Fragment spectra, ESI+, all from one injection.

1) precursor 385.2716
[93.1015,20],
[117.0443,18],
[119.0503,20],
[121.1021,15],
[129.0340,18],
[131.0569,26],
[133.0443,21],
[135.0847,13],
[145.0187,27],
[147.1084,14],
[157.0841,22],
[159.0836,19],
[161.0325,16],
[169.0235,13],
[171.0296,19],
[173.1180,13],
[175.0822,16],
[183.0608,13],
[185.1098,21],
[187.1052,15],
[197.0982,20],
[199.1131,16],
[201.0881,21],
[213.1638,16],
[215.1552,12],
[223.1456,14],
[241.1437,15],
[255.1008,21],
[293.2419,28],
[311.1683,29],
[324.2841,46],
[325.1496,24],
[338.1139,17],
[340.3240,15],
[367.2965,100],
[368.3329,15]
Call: Composition C25H37O3+; not identified further. This scan alone may not settle the call. Some main peaks are unassigned, so the spectrum may be mixed. RT = 27.8 min

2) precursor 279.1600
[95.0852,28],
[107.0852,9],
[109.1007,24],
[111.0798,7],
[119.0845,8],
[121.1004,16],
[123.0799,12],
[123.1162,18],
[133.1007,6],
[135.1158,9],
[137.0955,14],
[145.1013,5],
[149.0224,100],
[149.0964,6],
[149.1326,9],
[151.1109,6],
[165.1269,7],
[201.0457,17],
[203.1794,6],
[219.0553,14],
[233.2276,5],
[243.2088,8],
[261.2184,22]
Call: By mass alone: 165.1269 C11H17O+, 151.1109 C10H15O+, 137.0955 C9H13O+, 135.1158 C10H15+, 133.1007 C10H13+, 123.1162 C9H15+, 123.0799 C8H11O+, 121.1004 C9H13+, 119.0845 C9H11+, 111.0798 C7H11O+, 109.1007 C8H13+, 107.0852 C8H11+, 95.0852 C7H11+. Candidate ion formulas, none certain: C13H27O4S+ 0.32. RT = 27.8 min

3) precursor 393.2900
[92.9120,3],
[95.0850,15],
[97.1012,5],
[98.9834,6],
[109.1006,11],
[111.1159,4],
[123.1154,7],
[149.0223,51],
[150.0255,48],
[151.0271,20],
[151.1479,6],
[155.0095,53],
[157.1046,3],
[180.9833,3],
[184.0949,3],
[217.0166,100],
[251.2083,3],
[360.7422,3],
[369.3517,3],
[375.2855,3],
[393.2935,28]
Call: By mass alone: 151.1479 C11H19+, 109.1006 C8H13+, 97.1012 C7H13+, 95.0850 C7H11+. RT = 28.0 min

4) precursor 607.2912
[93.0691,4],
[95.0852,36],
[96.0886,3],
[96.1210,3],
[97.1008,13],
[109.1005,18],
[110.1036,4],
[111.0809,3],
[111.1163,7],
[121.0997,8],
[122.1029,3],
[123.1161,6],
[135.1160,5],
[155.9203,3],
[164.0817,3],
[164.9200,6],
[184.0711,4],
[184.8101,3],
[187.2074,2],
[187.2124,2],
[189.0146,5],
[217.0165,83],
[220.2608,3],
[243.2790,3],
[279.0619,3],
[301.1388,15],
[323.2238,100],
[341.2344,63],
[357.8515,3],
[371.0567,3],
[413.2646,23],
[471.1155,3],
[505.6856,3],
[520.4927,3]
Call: By mass alone: 135.1160 C10H15+, 123.1161 C9H15+, 111.1163 C8H15+, 109.1005 C8H13+, 97.1008 C7H13+, 95.0852 C7H11+. RT = 28.1 min

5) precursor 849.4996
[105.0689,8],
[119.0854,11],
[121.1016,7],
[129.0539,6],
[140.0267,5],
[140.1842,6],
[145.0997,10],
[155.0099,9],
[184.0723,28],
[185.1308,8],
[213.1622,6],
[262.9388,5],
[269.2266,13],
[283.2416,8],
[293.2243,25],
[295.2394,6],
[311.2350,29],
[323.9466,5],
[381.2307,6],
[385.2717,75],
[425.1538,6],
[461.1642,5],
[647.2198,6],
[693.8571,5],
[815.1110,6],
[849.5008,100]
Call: By mass alone: 129.0539 C6H9O3+, 119.0854 C9H11+, 105.0689 C8H9+. RT = 28.2 min

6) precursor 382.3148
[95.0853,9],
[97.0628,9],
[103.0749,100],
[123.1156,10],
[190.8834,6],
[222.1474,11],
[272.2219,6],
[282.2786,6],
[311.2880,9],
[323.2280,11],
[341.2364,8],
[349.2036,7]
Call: By mass alone: 123.1156 C9H15+, 103.0749 C5H11O2+, 95.0853 C7H11+. RT = 28.7 min

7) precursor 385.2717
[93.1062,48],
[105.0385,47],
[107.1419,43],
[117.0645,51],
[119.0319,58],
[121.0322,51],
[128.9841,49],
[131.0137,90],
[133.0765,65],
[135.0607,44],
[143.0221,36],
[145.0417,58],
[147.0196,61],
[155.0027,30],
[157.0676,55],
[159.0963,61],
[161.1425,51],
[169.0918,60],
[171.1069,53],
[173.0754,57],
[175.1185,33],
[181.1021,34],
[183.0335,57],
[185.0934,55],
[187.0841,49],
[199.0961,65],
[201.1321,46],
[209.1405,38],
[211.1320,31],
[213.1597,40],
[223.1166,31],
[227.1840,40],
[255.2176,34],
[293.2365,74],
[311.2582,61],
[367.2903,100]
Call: Composition C25H37O3+; not identified further. This scan alone may not settle the call. Some main peaks are unassigned, so the spectrum may be mixed. RT = 29.0 min

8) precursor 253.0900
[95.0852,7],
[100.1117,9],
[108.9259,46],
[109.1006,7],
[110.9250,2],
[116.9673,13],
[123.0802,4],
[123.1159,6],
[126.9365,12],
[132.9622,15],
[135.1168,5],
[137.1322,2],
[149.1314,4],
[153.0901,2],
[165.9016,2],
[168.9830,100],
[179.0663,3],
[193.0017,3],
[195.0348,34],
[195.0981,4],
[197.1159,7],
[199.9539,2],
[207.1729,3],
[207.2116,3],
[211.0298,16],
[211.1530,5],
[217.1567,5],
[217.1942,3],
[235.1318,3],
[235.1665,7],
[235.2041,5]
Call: By mass alone: 123.1159 C9H15+, 109.1006 C8H13+, 95.0852 C7H11+. RT = 29.0 min

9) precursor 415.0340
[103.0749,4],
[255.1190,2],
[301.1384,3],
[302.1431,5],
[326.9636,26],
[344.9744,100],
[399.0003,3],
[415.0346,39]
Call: Reads as inorganic or metal-containing ion. RT = 29.3 min

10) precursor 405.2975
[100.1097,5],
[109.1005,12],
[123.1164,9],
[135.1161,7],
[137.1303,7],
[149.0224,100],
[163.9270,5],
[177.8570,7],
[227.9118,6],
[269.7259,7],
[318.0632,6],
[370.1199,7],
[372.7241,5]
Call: Ion formula probably C25H41O4+. This scan alone may not settle the call. RT = 29.4 min.
Peak formulas, by exact mass: 109.1005 C8H13+; 123.1164 C9H15+; 135.1161 C10H15+; 149.0224 C8H5O3+

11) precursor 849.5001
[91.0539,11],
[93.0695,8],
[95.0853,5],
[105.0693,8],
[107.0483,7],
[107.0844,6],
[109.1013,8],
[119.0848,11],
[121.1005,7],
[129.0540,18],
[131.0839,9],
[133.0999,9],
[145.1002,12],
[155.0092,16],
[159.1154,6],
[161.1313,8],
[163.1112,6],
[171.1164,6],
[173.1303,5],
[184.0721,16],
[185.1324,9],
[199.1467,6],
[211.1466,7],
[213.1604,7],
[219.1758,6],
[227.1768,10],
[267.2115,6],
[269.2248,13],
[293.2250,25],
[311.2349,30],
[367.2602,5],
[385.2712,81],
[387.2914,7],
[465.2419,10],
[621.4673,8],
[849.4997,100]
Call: By mass alone: 171.1164 C13H15+, 163.1112 C11H15O+, 161.1313 C12H17+, 159.1154 C12H15+, 145.1002 C11H13+, 133.0999 C10H13+, 129.0540 C6H9O3+, 121.1005 C9H13+, 119.0848 C9H11+, 109.1013 C8H13+, 107.0844 C8H11+, 105.0693 C8H9+, 95.0853 C7H11+, 93.0695 C7H9+, 91.0539 C7H7+. RT = 29.4 min

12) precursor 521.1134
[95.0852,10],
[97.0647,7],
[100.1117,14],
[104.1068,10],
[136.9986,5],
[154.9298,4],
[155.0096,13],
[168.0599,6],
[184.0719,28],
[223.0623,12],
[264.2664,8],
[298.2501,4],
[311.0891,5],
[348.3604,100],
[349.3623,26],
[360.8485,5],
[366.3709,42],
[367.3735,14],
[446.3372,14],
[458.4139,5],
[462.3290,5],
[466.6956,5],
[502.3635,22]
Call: By mass alone: 104.1068 C5H14NO+, 100.1117 C6H14N+, 97.0647 C6H9O+, 95.0852 C7H11+. RT = 29.5 min

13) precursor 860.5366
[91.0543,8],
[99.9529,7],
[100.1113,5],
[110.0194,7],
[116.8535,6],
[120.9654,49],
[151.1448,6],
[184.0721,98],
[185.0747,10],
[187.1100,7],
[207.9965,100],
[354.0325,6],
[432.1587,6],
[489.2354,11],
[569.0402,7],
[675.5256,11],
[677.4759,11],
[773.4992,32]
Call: By mass alone: 100.1113 C6H14N+, 91.0543 C7H7+. RT = 29.8 min

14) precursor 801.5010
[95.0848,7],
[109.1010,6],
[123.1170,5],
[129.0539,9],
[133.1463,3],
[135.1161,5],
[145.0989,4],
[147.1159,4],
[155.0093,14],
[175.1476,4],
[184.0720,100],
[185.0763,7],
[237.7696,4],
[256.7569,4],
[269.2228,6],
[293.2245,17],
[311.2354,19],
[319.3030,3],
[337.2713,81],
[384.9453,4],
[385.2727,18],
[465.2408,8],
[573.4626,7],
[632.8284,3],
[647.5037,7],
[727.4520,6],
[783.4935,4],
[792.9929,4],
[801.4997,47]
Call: By mass alone: 135.1161 C10H15+, 129.0539 C6H9O3+, 109.1010 C8H13+, 95.0848 C7H11+. RT = 29.8 min

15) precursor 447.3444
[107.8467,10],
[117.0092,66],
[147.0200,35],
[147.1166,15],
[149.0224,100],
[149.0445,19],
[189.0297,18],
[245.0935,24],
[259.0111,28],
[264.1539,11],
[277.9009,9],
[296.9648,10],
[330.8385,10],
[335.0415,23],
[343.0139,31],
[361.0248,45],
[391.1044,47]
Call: Ion formula probably C28H47O4+. This ion alone may not settle the call. RT = 29.8 min

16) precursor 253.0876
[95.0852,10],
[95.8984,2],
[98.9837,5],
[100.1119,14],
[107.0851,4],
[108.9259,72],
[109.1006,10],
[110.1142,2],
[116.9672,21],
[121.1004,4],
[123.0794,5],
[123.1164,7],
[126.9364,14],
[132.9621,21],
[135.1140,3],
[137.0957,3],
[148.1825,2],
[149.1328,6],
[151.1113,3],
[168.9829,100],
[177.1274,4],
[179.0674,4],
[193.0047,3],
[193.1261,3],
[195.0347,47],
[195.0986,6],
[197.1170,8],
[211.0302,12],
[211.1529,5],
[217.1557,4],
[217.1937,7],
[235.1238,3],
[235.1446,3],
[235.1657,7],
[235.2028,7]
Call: By mass alone: 123.1164 C9H15+, 109.1006 C8H13+, 95.0852 C7H11+. RT = 30.0 min

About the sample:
Organism or sample type: Mus musculus
Mass spectrometer: LTQ Orbitrap Velos
Study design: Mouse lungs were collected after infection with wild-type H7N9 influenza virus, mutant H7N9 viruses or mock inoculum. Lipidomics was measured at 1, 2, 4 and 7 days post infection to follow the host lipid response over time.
Material: lung
Time: 7 days
Method: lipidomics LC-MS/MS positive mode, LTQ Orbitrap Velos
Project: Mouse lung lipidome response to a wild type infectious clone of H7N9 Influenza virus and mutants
